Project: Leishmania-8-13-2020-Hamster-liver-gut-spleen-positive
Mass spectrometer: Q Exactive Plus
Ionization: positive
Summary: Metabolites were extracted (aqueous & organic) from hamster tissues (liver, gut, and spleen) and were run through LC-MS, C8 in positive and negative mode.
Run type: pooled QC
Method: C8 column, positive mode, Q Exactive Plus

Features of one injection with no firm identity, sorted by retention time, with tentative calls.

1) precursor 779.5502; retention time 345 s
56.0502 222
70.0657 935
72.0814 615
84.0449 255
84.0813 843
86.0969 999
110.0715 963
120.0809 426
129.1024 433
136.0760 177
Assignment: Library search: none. No formula scored well. By mass alone: 110.0715 C5H8N3+, 86.0969 C5H12N+, 84.0813 C5H10N+, 72.0814 C4H10N+, 70.0657 C4H8N+. Possible markers: 110.0715 (histidine immonium), 84.0813 (lysine or pipecolate immonium), 70.0657 (proline immonium).

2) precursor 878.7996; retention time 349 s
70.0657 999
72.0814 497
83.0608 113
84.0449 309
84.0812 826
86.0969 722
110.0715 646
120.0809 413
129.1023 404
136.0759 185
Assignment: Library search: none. No formula scored well. By mass alone: 110.0715 C5H8N3+, 86.0969 C5H12N+, 84.0812 C5H10N+, 72.0814 C4H10N+, 70.0657 C4H8N+. Possible markers: 110.0715 (histidine immonium), 84.0812 (lysine or pipecolate immonium), 70.0657 (proline immonium).

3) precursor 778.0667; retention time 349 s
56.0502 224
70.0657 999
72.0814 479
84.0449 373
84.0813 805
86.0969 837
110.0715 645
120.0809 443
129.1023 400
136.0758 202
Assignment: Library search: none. No formula scored well. By mass alone: 110.0715 C5H8N3+, 86.0969 C5H12N+, 84.0813 C5H10N+, 72.0814 C4H10N+, 70.0657 C4H8N+. Possible markers: 110.0715 (histidine immonium), 84.0813 (lysine or pipecolate immonium), 70.0657 (proline immonium).

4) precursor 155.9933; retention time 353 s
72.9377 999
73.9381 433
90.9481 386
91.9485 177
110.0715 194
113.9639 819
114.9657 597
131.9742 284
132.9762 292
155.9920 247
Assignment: Reads as inorganic or metal-containing ion. Estimated probability 0.80.

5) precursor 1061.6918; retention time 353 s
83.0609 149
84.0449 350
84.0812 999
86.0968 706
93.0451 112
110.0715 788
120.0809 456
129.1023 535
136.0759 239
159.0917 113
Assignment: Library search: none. No formula scored well. By mass alone: 120.0809 C8H10N+, 110.0715 C5H8N3+, 86.0968 C5H12N+, 84.0812 C5H10N+, 84.0449 C4H6NO+. Possible markers: 120.0809 (phenylalanine immonium), 110.0715 (histidine immonium), 84.0812 (lysine or pipecolate immonium).

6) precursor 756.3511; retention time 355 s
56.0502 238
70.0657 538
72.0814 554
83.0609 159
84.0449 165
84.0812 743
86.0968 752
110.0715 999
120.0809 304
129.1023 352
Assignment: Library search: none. Ranked ion formulas (unconfirmed): C43H54N3O5S2+, score 0.10. By mass alone: 110.0715 C5H8N3+, 86.0968 C5H12N+, 84.0812 C5H10N+, 72.0814 C4H10N+, 70.0657 C4H8N+. Possible markers: 110.0715 (histidine immonium), 86.0968 (leucine or isoleucine immonium), 84.0812 (lysine or pipecolate immonium).

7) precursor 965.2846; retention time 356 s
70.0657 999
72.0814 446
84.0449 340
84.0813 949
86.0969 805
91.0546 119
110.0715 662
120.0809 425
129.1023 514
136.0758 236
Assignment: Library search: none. No formula scored well. By mass alone: 110.0715 C5H8N3+, 86.0969 C5H12N+, 84.0813 C5H10N+, 72.0814 C4H10N+, 70.0657 C4H8N+. Possible markers: 110.0715 (histidine immonium), 84.0813 (lysine or pipecolate immonium), 70.0657 (proline immonium).

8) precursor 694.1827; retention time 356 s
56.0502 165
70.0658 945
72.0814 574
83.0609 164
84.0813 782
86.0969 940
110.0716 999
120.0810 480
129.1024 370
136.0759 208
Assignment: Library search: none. No formula scored well. By mass alone: 110.0716 C5H8N3+, 86.0969 C5H12N+, 84.0813 C5H10N+, 72.0814 C4H10N+, 70.0658 C4H8N+. Possible markers: 110.0716 (histidine immonium), 86.0969 (leucine or isoleucine immonium), 84.0813 (lysine or pipecolate immonium).

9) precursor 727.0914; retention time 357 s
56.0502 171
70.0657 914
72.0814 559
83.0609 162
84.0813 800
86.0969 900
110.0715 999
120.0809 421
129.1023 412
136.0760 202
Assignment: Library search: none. No formula scored well. By mass alone: 110.0715 C5H8N3+, 86.0969 C5H12N+, 84.0813 C5H10N+, 72.0814 C4H10N+, 70.0657 C4H8N+. Possible markers: 110.0715 (histidine immonium), 86.0969 (leucine or isoleucine immonium), 84.0813 (lysine or pipecolate immonium).

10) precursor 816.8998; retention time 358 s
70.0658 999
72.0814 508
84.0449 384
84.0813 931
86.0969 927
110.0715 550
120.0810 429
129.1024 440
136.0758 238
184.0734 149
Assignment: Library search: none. No formula scored well. By mass alone: 110.0715 C5H8N3+, 86.0969 C5H12N+, 84.0813 C5H10N+, 72.0814 C4H10N+, 70.0658 C4H8N+. Possible markers: 110.0715 (histidine immonium), 84.0813 (lysine or pipecolate immonium), 70.0658 (proline immonium).

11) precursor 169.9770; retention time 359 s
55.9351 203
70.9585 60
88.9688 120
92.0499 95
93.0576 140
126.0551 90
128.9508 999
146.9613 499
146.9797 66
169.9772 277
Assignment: Reads as inorganic or metal-containing ion. Estimated probability 0.80.

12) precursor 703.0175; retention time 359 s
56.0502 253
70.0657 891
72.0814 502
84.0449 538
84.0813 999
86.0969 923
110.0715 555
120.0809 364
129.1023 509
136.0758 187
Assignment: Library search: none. No formula scored well. By mass alone: 110.0715 C5H8N3+, 86.0969 C5H12N+, 84.0813 C5H10N+, 84.0449 C4H6NO+, 70.0657 C4H8N+. Possible markers: 110.0715 (histidine immonium), 84.0813 (lysine or pipecolate immonium), 84.0449 (glutamate or glutamine fragment).

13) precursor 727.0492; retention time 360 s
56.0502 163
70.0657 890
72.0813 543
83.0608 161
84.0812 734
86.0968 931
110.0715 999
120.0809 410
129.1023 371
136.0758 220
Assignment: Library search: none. No formula scored well. By mass alone: 110.0715 C5H8N3+, 86.0968 C5H12N+, 84.0812 C5H10N+, 72.0813 C4H10N+, 70.0657 C4H8N+. Possible markers: 110.0715 (histidine immonium), 86.0968 (leucine or isoleucine immonium), 84.0812 (lysine or pipecolate immonium).

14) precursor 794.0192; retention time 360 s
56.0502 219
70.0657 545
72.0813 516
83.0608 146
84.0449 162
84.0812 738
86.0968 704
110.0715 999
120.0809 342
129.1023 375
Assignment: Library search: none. No formula scored well. By mass alone: 110.0715 C5H8N3+, 86.0968 C5H12N+, 84.0812 C5H10N+, 72.0813 C4H10N+, 70.0657 C4H8N+. Possible markers: 110.0715 (histidine immonium), 86.0968 (leucine or isoleucine immonium), 84.0812 (lysine or pipecolate immonium).

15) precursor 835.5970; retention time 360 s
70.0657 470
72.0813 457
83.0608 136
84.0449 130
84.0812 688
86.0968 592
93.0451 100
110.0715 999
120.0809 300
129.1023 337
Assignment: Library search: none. No formula scored well. By mass alone: 110.0715 C5H8N3+, 86.0968 C5H12N+, 84.0812 C5H10N+, 72.0813 C4H10N+, 70.0657 C4H8N+. Possible markers: 110.0715 (histidine immonium), 86.0968 (leucine or isoleucine immonium), 84.0812 (lysine or pipecolate immonium).

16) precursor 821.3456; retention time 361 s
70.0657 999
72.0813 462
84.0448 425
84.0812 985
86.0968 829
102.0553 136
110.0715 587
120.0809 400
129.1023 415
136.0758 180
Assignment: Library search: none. No formula scored well. By mass alone: 110.0715 C5H8N3+, 86.0968 C5H12N+, 84.0812 C5H10N+, 72.0813 C4H10N+, 70.0657 C4H8N+. Possible markers: 110.0715 (histidine immonium), 86.0968 (leucine or isoleucine immonium), 84.0812 (lysine or pipecolate immonium).

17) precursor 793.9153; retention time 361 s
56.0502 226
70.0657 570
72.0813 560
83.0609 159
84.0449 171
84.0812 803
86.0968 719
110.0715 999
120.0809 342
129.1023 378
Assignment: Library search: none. No formula scored well. By mass alone: 110.0715 C5H8N3+, 86.0968 C5H12N+, 84.0812 C5H10N+, 72.0813 C4H10N+, 70.0657 C4H8N+. Possible markers: 110.0715 (histidine immonium), 86.0968 (leucine or isoleucine immonium), 84.0812 (lysine or pipecolate immonium).

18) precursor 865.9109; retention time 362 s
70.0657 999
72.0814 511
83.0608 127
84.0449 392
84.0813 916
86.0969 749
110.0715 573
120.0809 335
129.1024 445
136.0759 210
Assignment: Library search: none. No formula scored well. By mass alone: 110.0715 C5H8N3+, 86.0969 C5H12N+, 84.0813 C5H10N+, 72.0814 C4H10N+, 70.0657 C4H8N+. Possible markers: 110.0715 (histidine immonium), 86.0969 (leucine or isoleucine immonium), 84.0813 (lysine or pipecolate immonium).

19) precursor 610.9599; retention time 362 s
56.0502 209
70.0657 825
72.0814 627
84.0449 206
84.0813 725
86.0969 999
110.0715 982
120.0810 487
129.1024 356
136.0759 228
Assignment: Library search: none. No formula scored well. By mass alone: 110.0715 C5H8N3+, 86.0969 C5H12N+, 84.0813 C5H10N+, 72.0814 C4H10N+, 70.0657 C4H8N+. Possible markers: 110.0715 (histidine immonium), 86.0969 (leucine or isoleucine immonium), 84.0813 (lysine or pipecolate immonium).

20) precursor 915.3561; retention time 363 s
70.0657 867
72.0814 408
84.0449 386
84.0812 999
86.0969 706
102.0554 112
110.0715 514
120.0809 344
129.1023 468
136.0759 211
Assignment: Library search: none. No formula scored well. By mass alone: 110.0715 C5H8N3+, 86.0969 C5H12N+, 84.0812 C5H10N+, 72.0814 C4H10N+, 70.0657 C4H8N+. Possible markers: 110.0715 (histidine immonium), 86.0969 (leucine or isoleucine immonium), 84.0812 (lysine or pipecolate immonium).

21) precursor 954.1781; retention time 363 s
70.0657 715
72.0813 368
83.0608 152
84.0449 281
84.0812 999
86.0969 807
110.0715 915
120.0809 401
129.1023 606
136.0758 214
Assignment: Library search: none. No formula scored well. By mass alone: 120.0809 C8H10N+, 110.0715 C5H8N3+, 86.0969 C5H12N+, 84.0812 C5H10N+, 70.0657 C4H8N+. Possible markers: 120.0809 (phenylalanine immonium), 110.0715 (histidine immonium), 86.0969 (leucine or isoleucine immonium).

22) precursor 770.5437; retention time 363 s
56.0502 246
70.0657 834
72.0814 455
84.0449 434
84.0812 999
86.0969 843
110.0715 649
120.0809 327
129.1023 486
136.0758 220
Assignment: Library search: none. No formula scored well. By mass alone: 110.0715 C5H8N3+, 86.0969 C5H12N+, 84.0812 C5H10N+, 72.0814 C4H10N+, 70.0657 C4H8N+. Possible markers: 110.0715 (histidine immonium), 86.0969 (leucine or isoleucine immonium), 84.0812 (lysine or pipecolate immonium).

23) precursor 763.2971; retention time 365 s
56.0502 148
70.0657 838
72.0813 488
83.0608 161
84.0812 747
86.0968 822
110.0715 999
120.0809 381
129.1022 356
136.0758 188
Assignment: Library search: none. No formula scored well. By mass alone: 110.0715 C5H8N3+, 86.0968 C5H12N+, 84.0812 C5H10N+, 72.0813 C4H10N+, 70.0657 C4H8N+. Possible markers: 110.0715 (histidine immonium), 86.0968 (leucine or isoleucine immonium), 84.0812 (lysine or pipecolate immonium).

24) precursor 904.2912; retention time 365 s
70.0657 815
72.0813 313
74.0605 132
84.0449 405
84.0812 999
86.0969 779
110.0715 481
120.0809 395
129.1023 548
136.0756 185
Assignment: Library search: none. No formula scored well. By mass alone: 110.0715 C5H8N3+, 86.0969 C5H12N+, 84.0812 C5H10N+, 84.0449 C4H6NO+, 70.0657 C4H8N+. Possible markers: 110.0715 (histidine immonium), 86.0969 (leucine or isoleucine immonium), 84.0812 (lysine or pipecolate immonium).

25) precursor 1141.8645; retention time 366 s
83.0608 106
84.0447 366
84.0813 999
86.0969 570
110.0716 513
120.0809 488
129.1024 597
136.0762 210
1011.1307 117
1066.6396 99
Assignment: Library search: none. No formula scored well. By mass alone: 120.0809 C8H10N+, 110.0716 C5H8N3+, 86.0969 C5H12N+, 84.0813 C5H10N+, 84.0447 C4H6NO+. Possible markers: 120.0809 (phenylalanine immonium), 110.0716 (histidine immonium), 86.0969 (leucine or isoleucine immonium).

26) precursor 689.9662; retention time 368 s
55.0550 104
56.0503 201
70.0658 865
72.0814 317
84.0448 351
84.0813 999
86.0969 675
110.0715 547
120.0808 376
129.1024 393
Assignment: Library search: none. No formula scored well. By mass alone: 120.0808 C8H10N+, 110.0715 C5H8N3+, 86.0969 C5H12N+, 84.0813 C5H10N+, 70.0658 C4H8N+. Possible markers: 120.0808 (phenylalanine immonium), 110.0715 (histidine immonium), 86.0969 (leucine or isoleucine immonium).

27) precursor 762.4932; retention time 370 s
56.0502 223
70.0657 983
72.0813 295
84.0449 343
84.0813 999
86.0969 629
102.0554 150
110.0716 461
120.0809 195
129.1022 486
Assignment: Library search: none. No formula scored well. By mass alone: 110.0716 C5H8N3+, 86.0969 C5H12N+, 84.0813 C5H10N+, 84.0449 C4H6NO+, 70.0657 C4H8N+. Possible markers: 110.0716 (histidine immonium), 86.0969 (leucine or isoleucine immonium), 84.0813 (lysine or pipecolate immonium).

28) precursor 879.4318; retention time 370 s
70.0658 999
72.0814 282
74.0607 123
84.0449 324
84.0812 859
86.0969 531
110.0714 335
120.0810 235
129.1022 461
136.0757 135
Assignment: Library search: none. No formula scored well. By mass alone: 110.0714 C5H8N3+, 86.0969 C5H12N+, 84.0812 C5H10N+, 84.0449 C4H6NO+, 70.0658 C4H8N+. Possible markers: 110.0714 (histidine immonium), 86.0969 (leucine or isoleucine immonium), 84.0812 (lysine or pipecolate immonium).

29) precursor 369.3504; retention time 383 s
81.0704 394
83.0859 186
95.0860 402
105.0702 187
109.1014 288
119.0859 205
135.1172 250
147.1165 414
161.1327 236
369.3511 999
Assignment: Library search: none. No formula scored well. By mass alone: 147.1165 C11H15+, 135.1172 C10H15+, 109.1014 C8H13+, 95.0860 C7H11+, 81.0704 C6H9+.

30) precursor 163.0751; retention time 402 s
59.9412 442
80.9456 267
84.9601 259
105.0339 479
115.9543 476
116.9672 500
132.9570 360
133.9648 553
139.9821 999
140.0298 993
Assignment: Likely formula C10H10O2 ([M+H]+, ion C10H11O2+). Much of the strong signal is not assigned to this ion.
